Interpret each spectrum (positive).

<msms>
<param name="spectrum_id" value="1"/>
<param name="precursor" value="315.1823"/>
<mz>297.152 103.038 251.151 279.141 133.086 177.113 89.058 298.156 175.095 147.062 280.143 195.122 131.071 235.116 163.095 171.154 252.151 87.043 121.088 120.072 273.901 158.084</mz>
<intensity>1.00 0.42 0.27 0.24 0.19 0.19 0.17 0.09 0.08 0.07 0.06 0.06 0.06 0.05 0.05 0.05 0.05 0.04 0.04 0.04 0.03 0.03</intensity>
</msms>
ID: Reads as magnesium adduct ion (MgC15H31O3S+). (p = 0.50). Elutes at 2.2 min.

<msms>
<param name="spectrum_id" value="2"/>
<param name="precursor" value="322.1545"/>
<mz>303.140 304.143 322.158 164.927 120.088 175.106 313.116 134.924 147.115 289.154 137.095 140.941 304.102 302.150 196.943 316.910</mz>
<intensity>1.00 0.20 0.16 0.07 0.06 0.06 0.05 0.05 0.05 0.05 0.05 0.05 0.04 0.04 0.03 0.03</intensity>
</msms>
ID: Best ion formula, uncertain: C19H20N3O2+. This scan alone may not settle the call. Elutes at 1.9 min.

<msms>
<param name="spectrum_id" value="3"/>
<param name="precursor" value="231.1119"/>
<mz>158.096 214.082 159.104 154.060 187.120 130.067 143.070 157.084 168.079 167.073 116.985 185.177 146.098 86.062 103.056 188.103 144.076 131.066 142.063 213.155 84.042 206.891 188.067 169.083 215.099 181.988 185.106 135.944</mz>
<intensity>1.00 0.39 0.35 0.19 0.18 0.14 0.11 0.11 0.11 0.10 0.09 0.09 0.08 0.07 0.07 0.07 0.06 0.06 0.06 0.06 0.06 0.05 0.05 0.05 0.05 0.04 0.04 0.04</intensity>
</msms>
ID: Tentatively Tetrahydroharman-3-carboxylic acid, CC1NC(C(=O)O)Cc2c1[nH]c1ccccc21 or a related isomer (C13H14N2O2, [M+H]+). (p = 0.58). Elutes at 2.2 min.
Candidates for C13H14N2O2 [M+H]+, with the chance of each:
  0.43 Tetrahydroharman-3-carboxylic acid, CC1NC(C(=O)O)Cc2c1[nH]c1ccccc21
  0.57 other
Fragment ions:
  158.096 C11H12N+ (loss of C2H3NO2)
  159.104 C11H13N+•

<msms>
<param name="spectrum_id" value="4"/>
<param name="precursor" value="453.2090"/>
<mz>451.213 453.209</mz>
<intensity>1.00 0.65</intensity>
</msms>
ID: The ion is C18H38KO10+. Another ion of the same compound would help confirm this. Some main peaks are unassigned, so the spectrum may be mixed. Elutes at 2.6 min.

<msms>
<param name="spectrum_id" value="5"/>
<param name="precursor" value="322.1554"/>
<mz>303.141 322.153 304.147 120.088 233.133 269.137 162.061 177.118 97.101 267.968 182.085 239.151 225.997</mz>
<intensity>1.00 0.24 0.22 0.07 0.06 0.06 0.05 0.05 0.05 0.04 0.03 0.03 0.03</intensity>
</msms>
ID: Best ion formula, uncertain: C19H20N3O2+. This scan alone may not settle the call. Elutes at 1.9 min.

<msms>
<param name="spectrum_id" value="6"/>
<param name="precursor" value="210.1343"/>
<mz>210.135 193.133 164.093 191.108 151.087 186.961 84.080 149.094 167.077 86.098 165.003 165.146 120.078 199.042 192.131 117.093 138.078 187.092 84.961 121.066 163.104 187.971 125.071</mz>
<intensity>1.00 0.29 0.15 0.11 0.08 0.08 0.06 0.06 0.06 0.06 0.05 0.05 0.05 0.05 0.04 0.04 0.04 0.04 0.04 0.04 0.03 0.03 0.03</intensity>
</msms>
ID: [M+H]+ of C9H15N5O; probably minoxidil, N=c1nc(N2CCCCC2)cc(N)n1O or a near isomer. Elutes at 2.5 min.

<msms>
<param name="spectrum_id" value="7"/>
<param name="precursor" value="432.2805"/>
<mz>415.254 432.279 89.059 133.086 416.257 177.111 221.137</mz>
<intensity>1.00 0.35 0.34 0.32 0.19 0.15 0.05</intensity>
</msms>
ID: [M+NH4]+ of C18H38O10, probably Nonaethylene glycol, OCCOCCOCCOCCOCCOCCOCCOCCOCCO. Class: Organooxygen compounds. (p = 0.87). Elutes at 2.6 min.
Candidates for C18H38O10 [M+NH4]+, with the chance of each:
  0.87 Nonaethylene glycol, OCCOCCOCCOCCOCCOCCOCCOCCOCCO
  0.13 other
Fragment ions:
  89.059 C4H9O2+ (*CCOCCO)
  133.086 C6H13O3+ (*CCOCCOCCO)
  177.111 C8H17O4+ (*CCOCCOCCOCCO)
  221.137 C10H21O5+ (*CCOCCOCCOCCOCCO)
  415.254 C18H39O10+ (loss of NH3)
  432.279 C18H42NO10+ precursor

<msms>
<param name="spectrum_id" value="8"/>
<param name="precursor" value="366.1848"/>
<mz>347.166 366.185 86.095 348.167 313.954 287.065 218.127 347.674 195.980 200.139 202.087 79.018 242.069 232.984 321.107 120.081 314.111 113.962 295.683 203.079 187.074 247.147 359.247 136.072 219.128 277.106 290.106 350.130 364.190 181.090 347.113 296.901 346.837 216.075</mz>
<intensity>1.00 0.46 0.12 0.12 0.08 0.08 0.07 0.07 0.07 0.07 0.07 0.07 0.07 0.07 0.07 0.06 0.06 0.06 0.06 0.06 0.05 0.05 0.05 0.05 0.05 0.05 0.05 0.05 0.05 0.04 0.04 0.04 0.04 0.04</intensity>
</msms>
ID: By mass alone: 120.081 C8H10N+, 79.018 C5H3O+. No confident formula. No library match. Elutes at 2.2 min.

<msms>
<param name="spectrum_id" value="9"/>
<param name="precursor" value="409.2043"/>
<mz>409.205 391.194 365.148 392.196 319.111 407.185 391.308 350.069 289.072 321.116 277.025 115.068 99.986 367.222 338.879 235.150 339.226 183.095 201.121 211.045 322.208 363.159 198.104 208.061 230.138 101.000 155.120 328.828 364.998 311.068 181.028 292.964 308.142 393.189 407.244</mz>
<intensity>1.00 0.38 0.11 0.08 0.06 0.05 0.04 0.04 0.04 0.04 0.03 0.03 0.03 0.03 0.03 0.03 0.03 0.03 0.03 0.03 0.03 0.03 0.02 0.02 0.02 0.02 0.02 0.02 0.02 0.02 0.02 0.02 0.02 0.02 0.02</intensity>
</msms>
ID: Mass differences fit H2O to 391.194. No confident formula. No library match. Elutes at 2.4 min.

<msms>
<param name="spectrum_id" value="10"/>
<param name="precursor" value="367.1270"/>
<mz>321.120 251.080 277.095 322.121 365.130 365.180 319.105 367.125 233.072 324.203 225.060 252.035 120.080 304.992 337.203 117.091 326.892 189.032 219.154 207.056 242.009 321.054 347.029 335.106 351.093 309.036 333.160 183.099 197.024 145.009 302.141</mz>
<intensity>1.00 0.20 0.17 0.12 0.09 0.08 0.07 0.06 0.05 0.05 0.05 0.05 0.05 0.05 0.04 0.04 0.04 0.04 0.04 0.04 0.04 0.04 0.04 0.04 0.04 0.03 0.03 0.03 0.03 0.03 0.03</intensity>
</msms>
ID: Best ion formula, uncertain: C20H19N2O5+. This scan alone may not settle the call. Elutes at 2.1 min.

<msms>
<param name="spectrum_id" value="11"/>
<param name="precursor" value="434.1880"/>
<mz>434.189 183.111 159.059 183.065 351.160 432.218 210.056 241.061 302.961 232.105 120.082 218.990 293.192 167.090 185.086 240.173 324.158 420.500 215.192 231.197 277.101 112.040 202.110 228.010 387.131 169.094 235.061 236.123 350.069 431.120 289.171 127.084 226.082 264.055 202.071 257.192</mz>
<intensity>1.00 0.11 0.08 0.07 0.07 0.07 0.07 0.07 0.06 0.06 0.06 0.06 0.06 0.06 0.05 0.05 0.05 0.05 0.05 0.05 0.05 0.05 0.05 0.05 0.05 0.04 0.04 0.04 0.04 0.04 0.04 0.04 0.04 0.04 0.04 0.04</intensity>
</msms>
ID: Best ion formula, uncertain: C25H28N3O2S+. This scan alone may not settle the call. Elutes at 0.6 min.

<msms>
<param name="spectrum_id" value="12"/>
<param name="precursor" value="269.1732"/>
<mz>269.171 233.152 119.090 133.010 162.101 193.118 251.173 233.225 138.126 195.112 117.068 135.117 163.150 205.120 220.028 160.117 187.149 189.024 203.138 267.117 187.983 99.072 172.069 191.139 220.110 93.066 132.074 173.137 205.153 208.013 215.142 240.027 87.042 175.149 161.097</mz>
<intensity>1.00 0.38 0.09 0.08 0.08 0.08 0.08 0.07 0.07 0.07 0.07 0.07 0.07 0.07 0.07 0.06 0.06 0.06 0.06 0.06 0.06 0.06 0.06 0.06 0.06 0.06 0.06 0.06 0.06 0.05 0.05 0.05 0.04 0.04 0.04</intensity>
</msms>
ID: Mass differences fit 2 H2O to 233.152, 3 H2O to 215.142. No confident formula. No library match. Elutes at 2.4 min.

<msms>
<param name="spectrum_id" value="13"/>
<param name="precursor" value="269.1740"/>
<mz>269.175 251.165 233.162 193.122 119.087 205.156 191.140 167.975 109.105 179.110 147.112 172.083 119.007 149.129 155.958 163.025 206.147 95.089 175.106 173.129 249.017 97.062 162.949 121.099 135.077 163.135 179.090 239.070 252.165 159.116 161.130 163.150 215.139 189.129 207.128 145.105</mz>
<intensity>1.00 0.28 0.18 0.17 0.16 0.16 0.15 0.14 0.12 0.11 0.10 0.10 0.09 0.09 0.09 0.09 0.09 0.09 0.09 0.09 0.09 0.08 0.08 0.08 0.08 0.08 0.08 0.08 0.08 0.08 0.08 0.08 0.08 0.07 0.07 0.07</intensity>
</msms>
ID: The ion is C15H25O4+. Elutes at 2.4 min.

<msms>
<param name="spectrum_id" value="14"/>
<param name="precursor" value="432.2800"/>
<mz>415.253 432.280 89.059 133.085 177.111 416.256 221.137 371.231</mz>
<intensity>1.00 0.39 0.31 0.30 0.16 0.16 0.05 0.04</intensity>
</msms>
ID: [M+NH4]+ of C18H38O10, probably Nonaethylene glycol, OCCOCCOCCOCCOCCOCCOCCOCCOCCO. Class: Organooxygen compounds. (p = 0.87). Elutes at 2.6 min.
Candidates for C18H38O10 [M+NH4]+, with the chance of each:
  0.87 Nonaethylene glycol, OCCOCCOCCOCCOCCOCCOCCOCCOCCO
  0.13 other
Fragment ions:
  89.059 C4H9O2+ (*CCOCCO)
  133.085 C6H13O3+ (*CCOCCOCCO)
  177.111 C8H17O4+ (*CCOCCOCCOCCO)
  221.137 C10H21O5+ (*CCOCCOCCOCCOCCO)
  415.253 C18H39O10+ (loss of NH3)
  432.280 C18H42NO10+ precursor

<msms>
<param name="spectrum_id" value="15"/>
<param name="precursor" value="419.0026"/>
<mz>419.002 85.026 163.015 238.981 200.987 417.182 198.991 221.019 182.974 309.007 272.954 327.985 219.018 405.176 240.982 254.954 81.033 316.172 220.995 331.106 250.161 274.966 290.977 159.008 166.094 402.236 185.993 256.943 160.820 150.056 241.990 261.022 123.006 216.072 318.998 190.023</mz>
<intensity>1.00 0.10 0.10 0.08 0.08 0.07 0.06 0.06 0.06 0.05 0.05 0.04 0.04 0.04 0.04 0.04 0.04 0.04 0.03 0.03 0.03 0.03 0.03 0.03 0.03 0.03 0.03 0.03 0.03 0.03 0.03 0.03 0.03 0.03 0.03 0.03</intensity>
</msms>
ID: Tentatively Sucralose, OCC1OC(OC2(CCl)OC(CCl)C(O)C2O)C(O)C(O)C1Cl or a related isomer (C12H19Cl3O8, [M+Na]+). (p = 0.58). Elutes at 2.4 min.
Candidates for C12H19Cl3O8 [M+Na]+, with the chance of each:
  0.58 Sucralose, OCC1OC(OC2(CCl)OC(CCl)C(O)C2O)C(O)C(O)C1Cl
  0.42 other
Fragment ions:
  81.033 C5H5O+
  85.026 C2H6NaO2+
  200.987 C9H7Cl2O+
  221.019 C6H11ClNaO5+
  240.982 C11H7Cl2O2+
  241.990 C11H8Cl2O2+•
  261.022 C9H16Cl3O2+
  272.954 C5H8Cl2NaO7+
  309.007 C9H16Cl3O5+
  318.998 C9H13Cl2O8+
  419.002 C12H19Cl3NaO8+ precursor

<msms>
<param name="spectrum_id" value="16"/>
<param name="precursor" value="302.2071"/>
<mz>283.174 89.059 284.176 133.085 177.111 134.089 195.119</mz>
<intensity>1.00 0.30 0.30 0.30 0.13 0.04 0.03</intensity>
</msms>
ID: Reads as magnesium adduct ion (MgC16H31O2Na+). (p = 0.53). Elutes at 2.1 min.

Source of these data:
Source: Homo sapiens
Acquired on: maXis
Study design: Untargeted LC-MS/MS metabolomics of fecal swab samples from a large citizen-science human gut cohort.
Clinical group: healthy
Material: feces
Extract: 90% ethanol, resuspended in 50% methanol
Data set: AmericanGut3K dataset
